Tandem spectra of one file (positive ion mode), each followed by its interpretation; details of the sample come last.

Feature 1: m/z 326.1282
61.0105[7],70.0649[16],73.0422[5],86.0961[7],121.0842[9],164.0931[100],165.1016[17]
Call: Formula candidates: C13H20N5O3S+, score 0.55. Top candidate: [M+H]+ of C13H19N5O3S. Assuming C13H20N5O3S+: assigned ions: 165.1016 C9H13N2O+, 164.0931 C7H10N5+, 86.0961 C5H12N+, 70.0649 C4H8N+, 61.0105 C2H5S+. Retention 3.7 min.

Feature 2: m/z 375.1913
70.0648[4],84.0804[3],86.0961[6] [C5H12N+],97.0756[9] [C5H9N2+],119.0489[12] [C8H7O+],123.0438[14] [C7H7O2+],147.0438[8] [C9H7O2+],165.0546[6] [C9H9O3+],211.1210[4],211.1442[100] [C11H19N2O2+ (C9H8O3 lost)],375.1919[43] [C20H27N2O5+ (precursor)]
Call: Tentative composition C20H27N2O5+. This ion alone may not settle the call. (p = 0.66). Retention 3.8 min.

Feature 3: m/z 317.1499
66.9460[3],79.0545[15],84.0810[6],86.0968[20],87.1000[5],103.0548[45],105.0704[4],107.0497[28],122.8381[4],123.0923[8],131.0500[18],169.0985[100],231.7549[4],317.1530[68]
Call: By mass alone: 86.0968 C5H12N+, 84.0810 C5H10N+, 79.0545 C6H7+. Retention 4.0 min.

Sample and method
Sample origin: Amycolatopsis japonicum
Acquired on: Orbitrap ID-X
Preparation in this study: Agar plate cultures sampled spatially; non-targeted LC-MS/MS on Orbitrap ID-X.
Setting: agar plate
Genotype: EDDS gene deletion mutant
Dataset: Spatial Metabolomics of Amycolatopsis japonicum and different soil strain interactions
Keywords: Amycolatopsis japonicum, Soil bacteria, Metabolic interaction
